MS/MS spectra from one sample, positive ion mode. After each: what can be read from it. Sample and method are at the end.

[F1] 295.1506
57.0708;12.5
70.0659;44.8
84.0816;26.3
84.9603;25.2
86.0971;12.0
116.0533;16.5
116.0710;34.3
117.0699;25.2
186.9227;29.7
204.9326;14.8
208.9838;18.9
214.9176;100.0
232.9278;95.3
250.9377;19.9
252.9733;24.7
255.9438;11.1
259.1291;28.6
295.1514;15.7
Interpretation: Best ion formula, uncertain: C11H23N2O7+. This scan alone may not settle the call. Much of the strong signal is not assigned to this ion. Elutes at 757 s.

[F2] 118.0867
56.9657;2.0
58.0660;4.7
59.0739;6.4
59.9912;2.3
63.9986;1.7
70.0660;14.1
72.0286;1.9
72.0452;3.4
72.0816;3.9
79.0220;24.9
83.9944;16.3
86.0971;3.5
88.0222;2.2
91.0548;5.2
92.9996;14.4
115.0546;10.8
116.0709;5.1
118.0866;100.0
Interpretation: Best ion formula, uncertain: C5H12NO2+. Elutes at 759 s.

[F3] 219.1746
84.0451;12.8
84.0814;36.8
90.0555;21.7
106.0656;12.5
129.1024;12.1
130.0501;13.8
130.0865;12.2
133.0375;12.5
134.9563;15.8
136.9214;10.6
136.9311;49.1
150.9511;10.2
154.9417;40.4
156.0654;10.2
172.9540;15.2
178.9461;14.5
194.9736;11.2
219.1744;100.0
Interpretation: No formula scored well. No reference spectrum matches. Elutes at 760 s.

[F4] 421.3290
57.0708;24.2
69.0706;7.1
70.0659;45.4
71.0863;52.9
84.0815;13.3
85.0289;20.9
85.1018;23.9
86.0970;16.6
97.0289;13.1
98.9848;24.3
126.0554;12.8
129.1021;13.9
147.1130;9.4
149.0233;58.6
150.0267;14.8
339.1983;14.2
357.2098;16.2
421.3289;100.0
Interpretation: Small ions: 147.1130 C6H15N2O2+, 126.0554 C6H8NO2+, 97.0289 C5H5O2+, 86.0970 C5H12N+, 85.1018 C6H13+, 85.0289 C4H5O2+, 84.0815 C5H10N+. Commonly read as 86.0970 (leucine or isoleucine immonium), 84.0815 (lysine or pipecolate immonium), though other structures fit. No formula scored well. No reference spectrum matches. Elutes at 763 s.

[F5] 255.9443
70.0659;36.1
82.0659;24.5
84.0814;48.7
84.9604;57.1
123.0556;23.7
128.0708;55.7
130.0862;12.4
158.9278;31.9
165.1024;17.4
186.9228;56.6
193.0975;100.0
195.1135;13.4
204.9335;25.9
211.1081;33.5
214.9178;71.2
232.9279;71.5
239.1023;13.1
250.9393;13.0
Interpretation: No formula scored well. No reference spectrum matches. Elutes at 763 s.

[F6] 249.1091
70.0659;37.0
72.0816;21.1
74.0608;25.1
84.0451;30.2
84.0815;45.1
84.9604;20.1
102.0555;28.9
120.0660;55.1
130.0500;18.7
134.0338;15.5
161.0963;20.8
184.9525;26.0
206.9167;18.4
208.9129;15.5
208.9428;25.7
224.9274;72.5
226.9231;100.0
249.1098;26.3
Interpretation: Best ion formula, uncertain: C9H17N2O6+. Elutes at 764 s.

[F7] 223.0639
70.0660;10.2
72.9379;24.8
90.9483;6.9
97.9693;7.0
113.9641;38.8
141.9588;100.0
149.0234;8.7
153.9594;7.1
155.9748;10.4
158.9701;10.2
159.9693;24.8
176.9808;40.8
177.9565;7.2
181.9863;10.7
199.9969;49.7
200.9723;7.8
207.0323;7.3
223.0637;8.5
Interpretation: No formula scored well. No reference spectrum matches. Elutes at 765 s.

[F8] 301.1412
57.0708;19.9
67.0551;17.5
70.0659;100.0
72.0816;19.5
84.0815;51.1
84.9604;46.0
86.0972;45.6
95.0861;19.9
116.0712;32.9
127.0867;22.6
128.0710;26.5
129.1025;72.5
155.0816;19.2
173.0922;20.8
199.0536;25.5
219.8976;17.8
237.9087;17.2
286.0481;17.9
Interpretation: Small ions: 173.0922 C7H13N2O3+, 155.0816 C7H11N2O2+, 129.1025 C6H13N2O+, 128.0710 C6H10NO2+, 127.0867 C6H11N2O+, 116.0712 C5H10NO2+, 95.0861 C7H11+, 86.0972 C5H12N+, 84.0815 C5H10N+. Commonly read as 86.0972 (leucine or isoleucine immonium), 84.0815 (lysine or pipecolate immonium), though other structures fit. No formula scored well. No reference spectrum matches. Elutes at 767 s.

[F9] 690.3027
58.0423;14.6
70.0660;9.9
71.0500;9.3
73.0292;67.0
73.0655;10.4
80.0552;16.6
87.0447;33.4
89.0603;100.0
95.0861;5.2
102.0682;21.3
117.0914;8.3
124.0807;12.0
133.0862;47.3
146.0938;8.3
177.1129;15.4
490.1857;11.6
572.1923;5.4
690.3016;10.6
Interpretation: Small ions: 133.0862 C6H13O3+, 117.0914 C6H13O2+, 95.0861 C7H11+, 89.0603 C4H9O2+, 87.0447 C4H7O2+, 73.0655 C4H9O+. Commonly read as 133.0862 (polyethylene glycol unit), 89.0603 (polyethylene glycol unit), though other structures fit. No formula scored well. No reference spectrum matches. Elutes at 767 s.

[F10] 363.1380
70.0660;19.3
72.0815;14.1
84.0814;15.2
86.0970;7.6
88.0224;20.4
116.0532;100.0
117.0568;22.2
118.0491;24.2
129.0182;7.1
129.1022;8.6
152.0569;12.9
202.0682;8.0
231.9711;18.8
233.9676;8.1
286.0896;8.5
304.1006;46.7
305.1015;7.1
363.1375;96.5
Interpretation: Best ion formula, uncertain: C12H24N2NaO9+. Another ion of the same compound would help confirm this. Elutes at 767 s.

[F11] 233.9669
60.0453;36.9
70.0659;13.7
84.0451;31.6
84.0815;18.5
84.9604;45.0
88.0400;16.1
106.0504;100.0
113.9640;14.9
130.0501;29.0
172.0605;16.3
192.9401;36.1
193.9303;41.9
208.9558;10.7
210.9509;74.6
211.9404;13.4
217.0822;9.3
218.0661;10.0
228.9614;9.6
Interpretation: No formula scored well. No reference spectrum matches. Elutes at 768 s.

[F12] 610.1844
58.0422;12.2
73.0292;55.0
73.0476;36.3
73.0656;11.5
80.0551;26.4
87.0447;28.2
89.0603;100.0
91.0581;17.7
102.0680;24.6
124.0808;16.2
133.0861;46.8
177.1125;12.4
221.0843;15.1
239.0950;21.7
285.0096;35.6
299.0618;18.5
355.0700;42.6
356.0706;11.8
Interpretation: Small ions: 133.0861 C6H13O3+, 89.0603 C4H9O2+, 87.0447 C4H7O2+. Commonly read as 133.0861 (polyethylene glycol unit), 89.0603 (polyethylene glycol unit), though other structures fit. No formula scored well. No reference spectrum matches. Elutes at 768 s.

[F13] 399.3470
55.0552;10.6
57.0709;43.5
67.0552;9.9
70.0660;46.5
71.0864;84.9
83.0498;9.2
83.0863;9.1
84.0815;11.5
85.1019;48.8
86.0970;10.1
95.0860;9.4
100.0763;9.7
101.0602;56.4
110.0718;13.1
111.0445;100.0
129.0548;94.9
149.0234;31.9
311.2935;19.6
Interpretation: Small ions: 149.0234 C8H5O3+, 129.0548 C6H9O3+, 111.0445 C6H7O2+, 110.0718 C5H8N3+, 101.0602 C5H9O2+, 100.0763 C5H10NO+, 95.0860 C7H11+, 86.0970 C5H12N+, 85.1019 C6H13+, 84.0815 C5H10N+, 83.0498 C5H7O+. Commonly read as 149.0234 (phthalate), though other structures fit. No formula scored well. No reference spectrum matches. Elutes at 769 s.

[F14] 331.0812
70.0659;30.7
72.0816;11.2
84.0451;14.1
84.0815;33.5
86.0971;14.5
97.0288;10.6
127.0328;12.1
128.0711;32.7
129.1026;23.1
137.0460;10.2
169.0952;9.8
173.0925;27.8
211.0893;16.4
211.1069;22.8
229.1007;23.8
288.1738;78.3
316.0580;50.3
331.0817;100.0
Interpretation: Small ions: 173.0925 C7H13N2O3+, 137.0460 C5H5N4O+, 129.1026 C6H13N2O+, 128.0711 C6H10NO2+, 97.0288 C5H5O2+, 86.0971 C5H12N+, 84.0815 C5H10N+, 84.0451 C4H6NO+. Commonly read as 86.0971 (leucine or isoleucine immonium), 84.0815 (lysine or pipecolate immonium), 84.0451 (glutamate or glutamine fragment), though other structures fit. No formula scored well. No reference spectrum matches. Elutes at 769 s.

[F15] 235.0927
60.0453;34.5 = C2H6NO+
70.0659;15.5 = C4H8N+
84.0451;32.1 = C4H6NO+
84.0815;11.1 = C5H10N+
84.9604;37.2
88.0400;14.4 = C3H6NO2+
106.0503;100.0 = C3H8NO3+
113.9642;13.4
130.0501;30.0 = C5H8NO3+
172.0606;16.3 = C7H10NO4+ (loss of CH5NO2)
179.1071;9.4
192.9402;24.1
193.9302;30.3
210.9508;52.3
211.9406;10.0
212.9466;11.7
217.0816;7.7
218.0660;9.1 = C8H12NO6+ (loss of NH3)
Interpretation: [M+H]+ of C8H14N2O6; best candidate, uncertain: NC(CCC(=O)NC(CO)C(=O)O)C(=O)O. Likely class: Carboxylic acids and derivatives. (p = 0.59). Elutes at 770 s.
Chance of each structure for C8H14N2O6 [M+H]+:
  NC(CCC(=O)NC(CO)C(=O)O)C(=O)O 59%
  none of these 41%

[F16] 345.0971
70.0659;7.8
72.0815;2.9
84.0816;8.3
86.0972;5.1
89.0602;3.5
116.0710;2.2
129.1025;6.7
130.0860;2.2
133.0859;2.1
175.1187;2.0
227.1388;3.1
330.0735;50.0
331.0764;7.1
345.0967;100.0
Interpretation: Small ions: 129.1025 C6H13N2O+, 89.0602 C4H9O2+, 86.0972 C5H12N+, 72.0815 C4H10N+. No formula scored well. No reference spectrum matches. Elutes at 770 s.

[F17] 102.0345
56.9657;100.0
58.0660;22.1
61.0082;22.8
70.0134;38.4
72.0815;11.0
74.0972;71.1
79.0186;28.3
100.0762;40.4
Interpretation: No formula scored well. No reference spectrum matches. Elutes at 771 s.

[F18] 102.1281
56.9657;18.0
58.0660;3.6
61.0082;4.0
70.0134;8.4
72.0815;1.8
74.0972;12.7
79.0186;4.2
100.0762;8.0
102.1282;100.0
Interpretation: Best ion formula, uncertain: C6H16N+. This spectrum alone may not be enough to confirm it. Elutes at 771 s.

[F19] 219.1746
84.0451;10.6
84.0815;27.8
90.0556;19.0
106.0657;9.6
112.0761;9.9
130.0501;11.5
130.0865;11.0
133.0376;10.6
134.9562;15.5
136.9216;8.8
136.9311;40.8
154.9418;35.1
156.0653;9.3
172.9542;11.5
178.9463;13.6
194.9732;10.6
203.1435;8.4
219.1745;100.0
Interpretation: No formula scored well. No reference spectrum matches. Elutes at 771 s.

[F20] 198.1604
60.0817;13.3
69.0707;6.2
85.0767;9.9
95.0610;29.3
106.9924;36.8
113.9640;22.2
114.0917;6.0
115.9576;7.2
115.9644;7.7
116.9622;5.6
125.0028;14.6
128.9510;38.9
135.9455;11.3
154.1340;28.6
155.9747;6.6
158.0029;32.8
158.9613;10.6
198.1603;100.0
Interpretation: Best ion formula, uncertain: C10H20N3O+. This spectrum alone may not be enough to confirm it. Elutes at 772 s.

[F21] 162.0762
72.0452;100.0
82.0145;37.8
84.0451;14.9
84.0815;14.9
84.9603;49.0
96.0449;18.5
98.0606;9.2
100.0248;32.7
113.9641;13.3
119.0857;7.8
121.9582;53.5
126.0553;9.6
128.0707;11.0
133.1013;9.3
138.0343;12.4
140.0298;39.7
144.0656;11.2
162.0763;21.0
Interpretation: Likely formula C6H11NO4 ([M+H]+, ion C6H12NO4+). Elutes at 772 s.

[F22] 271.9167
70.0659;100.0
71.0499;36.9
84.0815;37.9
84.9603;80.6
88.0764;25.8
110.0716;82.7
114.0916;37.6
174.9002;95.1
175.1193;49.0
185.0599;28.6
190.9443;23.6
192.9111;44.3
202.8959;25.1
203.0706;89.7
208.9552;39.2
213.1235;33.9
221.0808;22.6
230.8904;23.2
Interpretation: No formula scored well. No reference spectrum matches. Elutes at 772 s.

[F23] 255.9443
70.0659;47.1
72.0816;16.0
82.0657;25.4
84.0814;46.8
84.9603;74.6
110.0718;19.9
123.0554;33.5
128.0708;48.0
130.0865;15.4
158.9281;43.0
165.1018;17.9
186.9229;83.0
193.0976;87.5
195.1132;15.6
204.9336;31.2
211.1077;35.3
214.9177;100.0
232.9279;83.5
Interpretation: No formula scored well. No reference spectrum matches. Elutes at 774 s.

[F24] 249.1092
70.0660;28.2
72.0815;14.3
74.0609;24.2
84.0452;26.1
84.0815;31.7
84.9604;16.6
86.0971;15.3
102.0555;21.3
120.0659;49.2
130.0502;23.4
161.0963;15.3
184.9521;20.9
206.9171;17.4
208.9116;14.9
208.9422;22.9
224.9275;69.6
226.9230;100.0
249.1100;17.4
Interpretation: Best ion formula, uncertain: C9H17N2O6+. Elutes at 775 s.

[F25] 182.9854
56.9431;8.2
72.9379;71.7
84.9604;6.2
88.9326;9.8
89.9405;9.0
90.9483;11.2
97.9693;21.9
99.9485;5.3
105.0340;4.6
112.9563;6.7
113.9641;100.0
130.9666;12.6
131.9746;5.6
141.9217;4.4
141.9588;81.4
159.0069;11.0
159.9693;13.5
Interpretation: Reads as inorganic or metal-containing ion. (p = 0.80). Elutes at 776 s.

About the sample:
Organism or sample type: Streptomyces nojiriensis
Mass spectrometer: Q Exactive HF
Sample metadata: strain: JCM 3382; material: culture extract; genotype: wild type; genome: CP071139
Data set: LC-MS/MS analaysis of Streptomyces nojiriensis JCM 3382 for secondary metabolite screening
